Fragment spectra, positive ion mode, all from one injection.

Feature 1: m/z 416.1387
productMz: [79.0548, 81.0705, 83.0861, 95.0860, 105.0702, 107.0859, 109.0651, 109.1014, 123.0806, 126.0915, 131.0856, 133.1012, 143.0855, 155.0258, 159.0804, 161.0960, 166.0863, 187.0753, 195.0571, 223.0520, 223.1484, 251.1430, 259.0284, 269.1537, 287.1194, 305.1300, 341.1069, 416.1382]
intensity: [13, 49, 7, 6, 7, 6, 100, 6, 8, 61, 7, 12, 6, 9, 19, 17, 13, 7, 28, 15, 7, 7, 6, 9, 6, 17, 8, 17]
Ion formula probably C20H28Cl2NO4+. Eluted at 9.1 min.
Peak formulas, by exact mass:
416.1382 C20H28Cl2NO4+ (precursor)
269.1537 C18H21O2+
251.1430 C18H19O+
223.1484 C17H19+
223.0520 C12H12ClO2+
195.0571 C11H12ClO+
187.0753 C12H11O2+
166.0863 C9H12NO2+
161.0960 C11H13O+
159.0804 C11H11O+
155.0258 C8H8ClO+
143.0855 C11H11+
131.0856 C10H11+
126.0915 C7H12NO+
109.1014 C8H13+
109.0651 C7H9O+
107.0859 C8H11+
105.0702 C8H9+
95.0860 C7H11+
83.0861 C6H11+
81.0705 C6H9+
79.0548 C6H7+

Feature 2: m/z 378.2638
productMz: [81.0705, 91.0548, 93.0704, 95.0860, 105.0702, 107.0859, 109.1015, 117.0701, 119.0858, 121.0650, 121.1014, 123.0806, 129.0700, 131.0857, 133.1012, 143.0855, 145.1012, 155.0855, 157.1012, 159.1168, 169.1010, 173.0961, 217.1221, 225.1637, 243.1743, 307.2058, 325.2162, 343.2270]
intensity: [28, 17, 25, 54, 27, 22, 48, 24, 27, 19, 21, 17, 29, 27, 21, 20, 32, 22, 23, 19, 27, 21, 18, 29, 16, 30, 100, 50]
The ion is C22H36NO4+. Eluted at 9.3 min.
Peak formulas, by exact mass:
243.1743 C17H23O+
173.0961 C12H13O+
169.1010 C13H13+
159.1168 C12H15+
157.1012 C12H13+
155.0855 C12H11+
143.0855 C11H11+
131.0857 C10H11+
129.0700 C10H9+
121.0650 C8H9O+
119.0858 C9H11+
117.0701 C9H9+
109.1015 C8H13+
107.0859 C8H11+
105.0702 C8H9+
95.0860 C7H11+
93.0704 C7H9+
91.0548 C7H7+
81.0705 C6H9+

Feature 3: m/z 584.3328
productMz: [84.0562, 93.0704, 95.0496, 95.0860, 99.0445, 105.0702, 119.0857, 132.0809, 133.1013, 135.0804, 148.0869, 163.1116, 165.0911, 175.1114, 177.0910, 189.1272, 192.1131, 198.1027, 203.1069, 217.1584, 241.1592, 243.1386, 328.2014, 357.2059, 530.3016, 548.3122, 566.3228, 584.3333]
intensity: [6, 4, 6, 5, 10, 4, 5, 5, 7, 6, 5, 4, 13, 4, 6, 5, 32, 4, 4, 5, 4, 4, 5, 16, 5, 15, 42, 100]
The ion is C32H46N3O7+. Eluted at 7.9 min.
Candidates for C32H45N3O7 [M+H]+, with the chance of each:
CCNC(CCC1=CCNC(N)=C1)COc1cc(C2CC(O)CC(CCc3ccc(O)c(OC)c3)O2)cc(OC)c1O, p=0.10
none of these, p=0.90
Peak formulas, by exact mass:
584.3333 C32H46N3O7+ (precursor)
530.3016 C29H42N2O7+•
357.2059 C20H27N3O3+•
328.2014 C16H28N2O5+•
243.1386 C16H19O2+
241.1592 C17H21O+
217.1584 C13H19N3+•
203.1069 C13H15O2+
198.1027 C12H12N3+
192.1131 C10H14N3O+
177.0910 C11H13O2+
165.0911 C10H13O2+
163.1116 C11H15O+
148.0869 C8H10N3+
132.0809 C9H10N+
119.0857 C9H11+
105.0702 C8H9+
99.0445 C5H7O2+
95.0860 C7H11+
95.0496 C6H7O+
93.0704 C7H9+
84.0562 C3H6N3+

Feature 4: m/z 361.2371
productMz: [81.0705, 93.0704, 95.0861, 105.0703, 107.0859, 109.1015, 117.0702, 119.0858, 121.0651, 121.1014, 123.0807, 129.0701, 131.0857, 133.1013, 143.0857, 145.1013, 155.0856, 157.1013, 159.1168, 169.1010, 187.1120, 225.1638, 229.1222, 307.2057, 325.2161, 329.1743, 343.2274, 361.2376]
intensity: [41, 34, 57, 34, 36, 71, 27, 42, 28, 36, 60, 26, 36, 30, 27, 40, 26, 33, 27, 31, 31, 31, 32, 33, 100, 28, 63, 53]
The ion is C22H33O4+. Eluted at 9.3 min.
Peak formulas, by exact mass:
361.2376 C22H33O4+ (precursor)
343.2274 C22H31O3+
229.1222 C15H17O2+
225.1638 C17H21+
187.1120 C13H15O+
169.1010 C13H13+
159.1168 C12H15+
157.1013 C12H13+
155.0856 C12H11+
143.0857 C11H11+
131.0857 C10H11+
129.0701 C10H9+
121.0651 C8H9O+
119.0858 C9H11+
117.0702 C9H9+
109.1015 C8H13+
107.0859 C8H11+
105.0703 C8H9+
95.0861 C7H11+
93.0704 C7H9+
81.0705 C6H9+

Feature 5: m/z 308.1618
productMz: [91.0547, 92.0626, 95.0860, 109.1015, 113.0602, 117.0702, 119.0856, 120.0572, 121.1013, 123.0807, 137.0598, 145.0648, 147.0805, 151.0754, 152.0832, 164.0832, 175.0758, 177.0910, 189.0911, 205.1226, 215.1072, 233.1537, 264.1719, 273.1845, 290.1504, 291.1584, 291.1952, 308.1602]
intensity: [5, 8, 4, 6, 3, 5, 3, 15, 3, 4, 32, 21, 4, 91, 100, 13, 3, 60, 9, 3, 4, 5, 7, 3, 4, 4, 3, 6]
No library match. Formula: undetermined. By mass alone: 117.0702 C9H9+, 109.1015 C8H13+, 91.0547 C7H7+. Eluted at 9.3 min.

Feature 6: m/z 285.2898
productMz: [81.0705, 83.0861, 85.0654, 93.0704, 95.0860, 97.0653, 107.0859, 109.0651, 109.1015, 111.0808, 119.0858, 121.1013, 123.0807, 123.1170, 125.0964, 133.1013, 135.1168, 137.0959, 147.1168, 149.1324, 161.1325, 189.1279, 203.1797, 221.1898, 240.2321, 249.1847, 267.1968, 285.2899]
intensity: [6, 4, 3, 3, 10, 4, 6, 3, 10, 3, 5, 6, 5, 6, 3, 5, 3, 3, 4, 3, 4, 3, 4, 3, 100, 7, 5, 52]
[M+H]+ of C17H36N2O; probably N-[3-(Dimethylamino)propyl]dodecanamide, CCCCCCCCCCCC(=O)NCCCN(C)C or a near isomer. Eluted at 8.9 min.
Candidates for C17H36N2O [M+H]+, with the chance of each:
N-[3-(Dimethylamino)propyl]dodecanamide, CCCCCCCCCCCC(=O)NCCCN(C)C, p=0.72
none of these, p=0.28
Peak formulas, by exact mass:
285.2899 C17H37N2O+ (precursor)
240.2321 C15H30NO+
147.1168 C11H15+
123.1170 C9H15+
119.0858 C9H11+
109.1015 C8H13+
107.0859 C8H11+
97.0653 C6H9O+
95.0860 C7H11+
81.0705 C6H9+

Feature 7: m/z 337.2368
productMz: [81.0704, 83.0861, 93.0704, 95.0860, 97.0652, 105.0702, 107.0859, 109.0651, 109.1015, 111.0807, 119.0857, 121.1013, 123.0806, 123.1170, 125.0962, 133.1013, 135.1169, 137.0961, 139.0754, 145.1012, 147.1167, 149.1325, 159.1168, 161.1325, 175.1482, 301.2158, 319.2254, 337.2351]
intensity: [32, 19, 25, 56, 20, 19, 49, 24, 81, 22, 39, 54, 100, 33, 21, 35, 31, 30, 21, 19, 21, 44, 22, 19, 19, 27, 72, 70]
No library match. Formula: undetermined. Precursor loses 2 H2O to 301.2158. By mass alone: 135.1169 C10H15+, 125.0962 C8H13O+, 123.1170 C9H15+, 119.0857 C9H11+, 111.0807 C7H11O+, 109.1015 C8H13+, 109.0651 C7H9O+, 107.0859 C8H11+, 105.0702 C8H9+, 97.0652 C6H9O+, 95.0860 C7H11+, 93.0704 C7H9+, 83.0861 C6H11+, 81.0704 C6H9+. Eluted at 9.8 min.

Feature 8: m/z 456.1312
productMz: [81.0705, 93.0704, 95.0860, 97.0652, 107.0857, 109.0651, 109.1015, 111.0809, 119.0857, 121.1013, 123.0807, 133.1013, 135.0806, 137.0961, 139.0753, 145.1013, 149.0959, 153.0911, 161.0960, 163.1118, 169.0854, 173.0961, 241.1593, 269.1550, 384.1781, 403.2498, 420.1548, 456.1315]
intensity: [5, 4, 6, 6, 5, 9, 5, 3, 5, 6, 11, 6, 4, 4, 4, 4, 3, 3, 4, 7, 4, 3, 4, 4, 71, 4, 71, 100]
Ion C20H29Cl2NNaO5+, likely [M+Na]+ of C20H29Cl2NO5; structure open. Eluted at 9.1 min.

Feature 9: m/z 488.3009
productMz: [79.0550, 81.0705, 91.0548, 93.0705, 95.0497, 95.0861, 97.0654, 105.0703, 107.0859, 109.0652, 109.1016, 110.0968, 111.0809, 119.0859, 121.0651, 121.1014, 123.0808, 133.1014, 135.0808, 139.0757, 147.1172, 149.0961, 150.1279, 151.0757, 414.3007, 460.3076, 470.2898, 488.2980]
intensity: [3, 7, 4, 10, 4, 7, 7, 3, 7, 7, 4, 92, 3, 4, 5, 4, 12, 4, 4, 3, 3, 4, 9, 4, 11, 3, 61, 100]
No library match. Formula: undetermined. By mass alone: 150.1279 C10H16N+, 121.0651 C8H9O+, 110.0968 C7H12N+, 109.0652 C7H9O+, 107.0859 C8H11+, 97.0654 C6H9O+, 95.0861 C7H11+, 93.0705 C7H9+, 81.0705 C6H9+. Eluted at 8.1 min.

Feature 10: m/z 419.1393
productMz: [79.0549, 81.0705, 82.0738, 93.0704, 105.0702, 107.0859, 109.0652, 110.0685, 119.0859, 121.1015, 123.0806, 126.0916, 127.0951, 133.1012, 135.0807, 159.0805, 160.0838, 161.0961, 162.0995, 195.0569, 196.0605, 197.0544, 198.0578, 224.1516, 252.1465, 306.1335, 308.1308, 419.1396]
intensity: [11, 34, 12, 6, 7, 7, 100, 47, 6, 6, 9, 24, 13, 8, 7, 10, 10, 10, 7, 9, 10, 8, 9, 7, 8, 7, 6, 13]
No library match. Formula: undetermined. By mass alone: 126.0916 C7H12NO+, 119.0859 C9H11+, 109.0652 C7H9O+, 107.0859 C8H11+, 105.0702 C8H9+, 93.0704 C7H9+, 81.0705 C6H9+, 79.0549 C6H7+. Eluted at 8.8 min.

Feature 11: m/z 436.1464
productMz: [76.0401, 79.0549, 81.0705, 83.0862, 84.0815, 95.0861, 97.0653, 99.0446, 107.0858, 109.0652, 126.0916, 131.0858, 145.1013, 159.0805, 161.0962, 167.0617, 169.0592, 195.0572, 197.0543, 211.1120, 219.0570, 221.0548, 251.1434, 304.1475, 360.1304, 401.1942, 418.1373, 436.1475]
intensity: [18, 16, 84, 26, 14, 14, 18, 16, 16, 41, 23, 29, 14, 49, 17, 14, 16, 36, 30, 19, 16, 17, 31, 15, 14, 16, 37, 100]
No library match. Formula: undetermined. Precursor loses H2O to 418.1373. By mass alone: 131.0858 C10H11+, 126.0916 C7H12NO+, 109.0652 C7H9O+, 107.0858 C8H11+, 99.0446 C5H7O2+, 97.0653 C6H9O+, 95.0861 C7H11+, 84.0815 C5H10N+, 83.0862 C6H11+, 81.0705 C6H9+, 79.0549 C6H7+. Commonly read as 84.0815 (lysine or pipecolate immonium), though other structures fit. Eluted at 7.8 min.

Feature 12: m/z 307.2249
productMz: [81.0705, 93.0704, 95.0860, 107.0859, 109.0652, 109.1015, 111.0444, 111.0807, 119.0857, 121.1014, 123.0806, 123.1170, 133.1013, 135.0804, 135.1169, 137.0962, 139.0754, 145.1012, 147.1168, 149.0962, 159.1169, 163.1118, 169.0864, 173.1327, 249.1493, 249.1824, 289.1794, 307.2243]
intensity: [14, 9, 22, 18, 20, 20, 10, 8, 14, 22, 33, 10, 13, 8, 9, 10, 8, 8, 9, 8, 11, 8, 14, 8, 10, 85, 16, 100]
Ion formula probably C17H32NaO3+. A better scan would help confirm this. Eluted at 9.5 min.
Peak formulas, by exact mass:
307.2243 C17H32NaO3+ (precursor)
249.1824 C14H26NaO2+
163.1118 C11H15O+
159.1169 C12H15+
149.0962 C10H13O+
147.1168 C11H15+
139.0754 C8H11O2+
135.1169 C10H15+
123.1170 C9H15+
119.0857 C9H11+
111.0807 C7H11O+
111.0444 C6H7O2+
109.1015 C8H13+
109.0652 C7H9O+
107.0859 C8H11+
95.0860 C7H11+
93.0704 C7H9+
81.0705 C6H9+

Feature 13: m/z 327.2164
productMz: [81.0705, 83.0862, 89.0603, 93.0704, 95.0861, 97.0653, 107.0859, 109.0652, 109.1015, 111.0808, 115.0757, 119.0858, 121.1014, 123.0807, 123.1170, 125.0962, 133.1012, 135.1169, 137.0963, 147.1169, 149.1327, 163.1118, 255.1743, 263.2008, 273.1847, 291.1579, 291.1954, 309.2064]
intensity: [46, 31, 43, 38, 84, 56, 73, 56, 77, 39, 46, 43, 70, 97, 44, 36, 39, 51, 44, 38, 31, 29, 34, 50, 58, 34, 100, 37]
Ion C18H31O5+, likely [M+H]+ of C18H30O5; structure open. Eluted at 8.4 min.
Peak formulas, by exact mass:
309.2064 C18H29O4+
263.2008 C17H27O2+
163.1118 C11H15O+
149.1327 C11H17+
147.1169 C11H15+
135.1169 C10H15+
125.0962 C8H13O+
123.1170 C9H15+
119.0858 C9H11+
115.0757 C6H11O2+
111.0808 C7H11O+
109.1015 C8H13+
109.0652 C7H9O+
107.0859 C8H11+
97.0653 C6H9O+
95.0861 C7H11+
93.0704 C7H9+
83.0862 C6H11+
81.0705 C6H9+

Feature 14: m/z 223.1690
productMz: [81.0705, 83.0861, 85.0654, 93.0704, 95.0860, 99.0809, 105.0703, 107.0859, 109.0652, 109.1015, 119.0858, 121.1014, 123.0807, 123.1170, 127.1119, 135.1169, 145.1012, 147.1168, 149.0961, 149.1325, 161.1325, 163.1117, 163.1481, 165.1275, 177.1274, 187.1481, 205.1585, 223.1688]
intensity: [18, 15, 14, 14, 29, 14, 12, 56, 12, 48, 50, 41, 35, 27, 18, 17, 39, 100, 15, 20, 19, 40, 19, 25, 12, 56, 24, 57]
Ion C14H23O2+, likely [M+H]+ of C14H22O2; structure open. Eluted at 9.8 min.
Peak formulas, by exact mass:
223.1688 C14H23O2+ (precursor)
205.1585 C14H21O+
187.1481 C14H19+
177.1274 C12H17O+
165.1275 C11H17O+
163.1481 C12H19+
163.1117 C11H15O+
161.1325 C12H17+
149.1325 C11H17+
149.0961 C10H13O+
147.1168 C11H15+
135.1169 C10H15+
127.1119 C8H15O+
123.1170 C9H15+
119.0858 C9H11+
109.1015 C8H13+
109.0652 C7H9O+
107.0859 C8H11+
105.0703 C8H9+
99.0809 C6H11O+
95.0860 C7H11+
93.0704 C7H9+
85.0654 C5H9O+
83.0861 C6H11+
81.0705 C6H9+

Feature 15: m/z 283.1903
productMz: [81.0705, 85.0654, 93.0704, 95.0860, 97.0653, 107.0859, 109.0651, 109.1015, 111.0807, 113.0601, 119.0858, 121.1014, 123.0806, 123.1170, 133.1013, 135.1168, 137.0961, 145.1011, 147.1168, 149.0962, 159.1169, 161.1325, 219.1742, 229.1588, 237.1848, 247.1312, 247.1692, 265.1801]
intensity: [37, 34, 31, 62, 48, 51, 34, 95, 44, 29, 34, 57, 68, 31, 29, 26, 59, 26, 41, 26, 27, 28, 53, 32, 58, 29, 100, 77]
The ion is C16H27O4+. Eluted at 8.4 min.
Peak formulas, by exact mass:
265.1801 C16H25O3+
237.1848 C15H25O2+
229.1588 C16H21O+
219.1742 C15H23O+
161.1325 C12H17+
149.0962 C10H13O+
147.1168 C11H15+
135.1168 C10H15+
123.1170 C9H15+
119.0858 C9H11+
113.0601 C6H9O2+
111.0807 C7H11O+
109.1015 C8H13+
109.0651 C7H9O+
107.0859 C8H11+
97.0653 C6H9O+
95.0860 C7H11+
93.0704 C7H9+
85.0654 C5H9O+
81.0705 C6H9+

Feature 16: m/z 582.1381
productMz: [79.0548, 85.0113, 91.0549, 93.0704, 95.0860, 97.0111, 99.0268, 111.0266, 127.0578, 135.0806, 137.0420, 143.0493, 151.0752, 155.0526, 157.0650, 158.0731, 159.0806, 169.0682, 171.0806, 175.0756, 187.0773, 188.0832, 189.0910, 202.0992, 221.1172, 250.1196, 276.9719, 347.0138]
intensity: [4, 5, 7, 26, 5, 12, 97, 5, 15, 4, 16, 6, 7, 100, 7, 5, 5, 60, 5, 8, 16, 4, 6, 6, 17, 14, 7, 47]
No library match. Formula: undetermined. By mass alone: 159.0806 C11H11O+, 157.0650 C11H9O+, 143.0493 C10H7O+, 93.0704 C7H9+, 91.0549 C7H7+. Eluted at 8.0 min.

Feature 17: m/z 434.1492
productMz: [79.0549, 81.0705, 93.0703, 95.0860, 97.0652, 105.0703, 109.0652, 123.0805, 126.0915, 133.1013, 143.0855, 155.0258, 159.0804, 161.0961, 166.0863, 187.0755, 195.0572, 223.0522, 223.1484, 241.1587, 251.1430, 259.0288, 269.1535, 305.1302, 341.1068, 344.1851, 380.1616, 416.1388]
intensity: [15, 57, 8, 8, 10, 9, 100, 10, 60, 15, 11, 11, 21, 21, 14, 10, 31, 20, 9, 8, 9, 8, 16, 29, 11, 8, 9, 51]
Ion C20H30Cl2NO5+, likely [M+H]+ of C20H29Cl2NO5; structure open. Eluted at 9.1 min.
Peak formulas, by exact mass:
259.0288 C12H13Cl2O2+
251.1430 C18H19O+
241.1587 C17H21O+
223.1484 C17H19+
223.0522 C12H12ClO2+
195.0572 C11H12ClO+
187.0755 C12H11O2+
166.0863 C9H12NO2+
161.0961 C11H13O+
159.0804 C11H11O+
155.0258 C8H8ClO+
143.0855 C11H11+
126.0915 C7H12NO+
109.0652 C7H9O+
105.0703 C8H9+
97.0652 C6H9O+
95.0860 C7H11+
93.0703 C7H9+
81.0705 C6H9+
79.0549 C6H7+

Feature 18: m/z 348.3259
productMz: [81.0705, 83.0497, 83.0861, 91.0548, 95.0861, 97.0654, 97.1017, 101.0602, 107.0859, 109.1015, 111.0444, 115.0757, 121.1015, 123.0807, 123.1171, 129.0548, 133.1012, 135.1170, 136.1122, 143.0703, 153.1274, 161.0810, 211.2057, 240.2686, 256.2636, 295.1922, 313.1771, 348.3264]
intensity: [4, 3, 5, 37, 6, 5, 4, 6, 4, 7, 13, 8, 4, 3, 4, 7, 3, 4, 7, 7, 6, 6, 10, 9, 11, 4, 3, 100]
Ion formula probably C23H42NO+. Eluted at 9.6 min.
Peak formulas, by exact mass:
348.3264 C23H42NO+ (precursor)
256.2636 C16H34NO+
240.2686 C16H34N+
211.2057 C14H27O+
153.1274 C10H17O+
136.1122 C9H14N+
135.1170 C10H15+
123.1171 C9H15+
109.1015 C8H13+
107.0859 C8H11+
97.1017 C7H13+
97.0654 C6H9O+
95.0861 C7H11+
91.0548 C7H7+
83.0861 C6H11+
83.0497 C5H7O+
81.0705 C6H9+

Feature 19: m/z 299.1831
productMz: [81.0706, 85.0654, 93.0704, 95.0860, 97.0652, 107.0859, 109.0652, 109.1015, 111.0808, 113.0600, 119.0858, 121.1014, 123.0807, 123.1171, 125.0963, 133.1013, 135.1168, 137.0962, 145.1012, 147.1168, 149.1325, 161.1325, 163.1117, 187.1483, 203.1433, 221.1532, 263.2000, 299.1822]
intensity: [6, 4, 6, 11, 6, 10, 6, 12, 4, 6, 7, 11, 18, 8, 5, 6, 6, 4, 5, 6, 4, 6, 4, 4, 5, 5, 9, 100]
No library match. Formula: undetermined. By mass alone: 123.1171 C9H15+, 119.0858 C9H11+, 109.1015 C8H13+, 107.0859 C8H11+, 97.0652 C6H9O+, 95.0860 C7H11+, 93.0704 C7H9+, 85.0654 C5H9O+, 81.0706 C6H9+. Eluted at 8.6 min.

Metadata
Source given for the study: environmental samples
Instrument: Q Exactive
Run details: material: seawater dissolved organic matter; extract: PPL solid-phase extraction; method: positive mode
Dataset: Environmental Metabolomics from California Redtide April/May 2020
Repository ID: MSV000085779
